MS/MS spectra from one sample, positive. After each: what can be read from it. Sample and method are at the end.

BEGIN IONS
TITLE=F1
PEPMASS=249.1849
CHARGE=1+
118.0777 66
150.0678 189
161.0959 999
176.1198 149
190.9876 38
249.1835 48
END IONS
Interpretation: No formula scored well. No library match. Retention 0.2 min.

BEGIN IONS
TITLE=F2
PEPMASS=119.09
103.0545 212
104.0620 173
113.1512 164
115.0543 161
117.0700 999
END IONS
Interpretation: No formula scored well. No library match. Retention 0.2 min.

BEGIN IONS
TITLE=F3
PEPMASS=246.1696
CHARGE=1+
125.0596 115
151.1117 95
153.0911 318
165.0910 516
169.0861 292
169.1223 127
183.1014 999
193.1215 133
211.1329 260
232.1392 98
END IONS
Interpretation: Fragments with one fitting formula: 169.1223 C10H17O2+. No formula scored well. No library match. Retention 0.6 min.

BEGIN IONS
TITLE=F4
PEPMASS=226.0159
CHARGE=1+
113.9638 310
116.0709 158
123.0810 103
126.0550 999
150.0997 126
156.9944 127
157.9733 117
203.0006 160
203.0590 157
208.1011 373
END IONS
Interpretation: No formula scored well. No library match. Retention 0.6 min.

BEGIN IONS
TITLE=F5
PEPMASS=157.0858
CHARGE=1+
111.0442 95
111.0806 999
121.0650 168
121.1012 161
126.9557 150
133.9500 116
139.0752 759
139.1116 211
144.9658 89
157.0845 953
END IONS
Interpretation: Fragments with one fitting formula: 111.0806 C7H11O+, 111.0442 C6H7O2+. No formula scored well. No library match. Retention 0.7 min.

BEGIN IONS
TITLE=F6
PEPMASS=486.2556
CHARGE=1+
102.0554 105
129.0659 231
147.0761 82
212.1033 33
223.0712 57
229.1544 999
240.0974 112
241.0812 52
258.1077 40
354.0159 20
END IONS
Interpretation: Fragments with one fitting formula: 147.0761 C5H11N2O3+, 129.0659 C5H9N2O2+, 102.0554 C4H8NO2+. No formula scored well. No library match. Retention 0.7 min.

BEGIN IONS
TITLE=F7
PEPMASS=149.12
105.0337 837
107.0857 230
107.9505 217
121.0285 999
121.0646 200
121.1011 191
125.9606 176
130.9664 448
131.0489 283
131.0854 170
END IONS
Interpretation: Fragments with one fitting formula: 107.0857 C8H11+. No formula scored well. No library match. Retention 0.9 min.

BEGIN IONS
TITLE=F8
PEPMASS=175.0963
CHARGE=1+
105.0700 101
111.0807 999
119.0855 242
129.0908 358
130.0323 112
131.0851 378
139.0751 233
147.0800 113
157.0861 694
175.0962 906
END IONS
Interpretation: Fragments with one fitting formula: 157.0861 C8H13O3+, 129.0908 C7H13O2+, 111.0807 C7H11O+. No formula scored well. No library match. Retention 0.9 min.

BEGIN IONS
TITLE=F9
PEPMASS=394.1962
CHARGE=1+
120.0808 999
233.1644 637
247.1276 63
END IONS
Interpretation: Fragments with one fitting formula: 120.0808 C8H10N+. No formula scored well. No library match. Retention 1.0 min.

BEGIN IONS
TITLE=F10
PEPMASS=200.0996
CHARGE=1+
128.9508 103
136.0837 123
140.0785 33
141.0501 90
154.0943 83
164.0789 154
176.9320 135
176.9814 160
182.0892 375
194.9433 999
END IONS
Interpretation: Ion formula C10H15O4+; adduct and structure open. The selected precursor is its M+1 isotope peak. Retention 1.1 min.

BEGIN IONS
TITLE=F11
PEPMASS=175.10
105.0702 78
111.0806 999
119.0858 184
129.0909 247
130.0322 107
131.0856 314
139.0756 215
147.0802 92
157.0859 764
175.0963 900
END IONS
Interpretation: Fragments with one fitting formula: 131.0856 C10H11+, 119.0858 C9H11+, 105.0702 C8H9+. No formula scored well. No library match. Retention 1.2 min.

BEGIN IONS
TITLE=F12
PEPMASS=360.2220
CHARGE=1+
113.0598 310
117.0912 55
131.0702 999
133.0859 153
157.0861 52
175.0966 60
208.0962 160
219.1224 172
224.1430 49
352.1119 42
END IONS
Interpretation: Fragments with one fitting formula: 157.0861 C8H13O3+, 133.0859 C6H13O3+, 131.0702 C6H11O3+, 117.0912 C6H13O2+, 113.0598 C6H9O2+. No formula scored well. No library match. Retention 1.4 min.

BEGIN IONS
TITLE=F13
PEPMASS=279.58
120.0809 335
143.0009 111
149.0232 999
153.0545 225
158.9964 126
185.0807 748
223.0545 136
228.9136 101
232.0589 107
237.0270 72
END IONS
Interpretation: No formula scored well. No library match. Retention 1.4 min.

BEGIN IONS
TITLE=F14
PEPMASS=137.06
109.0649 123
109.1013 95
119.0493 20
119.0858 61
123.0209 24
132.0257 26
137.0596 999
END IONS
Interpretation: Fragments with one fitting formula: 109.0649 C7H9O+. No formula scored well. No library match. Retention 1.5 min.

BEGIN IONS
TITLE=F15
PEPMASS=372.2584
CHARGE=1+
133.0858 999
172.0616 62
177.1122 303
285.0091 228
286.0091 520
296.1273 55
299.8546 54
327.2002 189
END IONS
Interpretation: Fragments with one fitting formula: 172.0616 C8H6N5+, 133.0858 C6H13O3+. No formula scored well. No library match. Retention 1.6 min.

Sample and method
The study covers: Homo sapiens, Felis catus
Acquired on: qExactive
Extract: 70% methanol swab extract
Method: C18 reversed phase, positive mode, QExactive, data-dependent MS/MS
Title: Fermentation Festival Samples GNPS
Keywords: Fermentation
MassIVE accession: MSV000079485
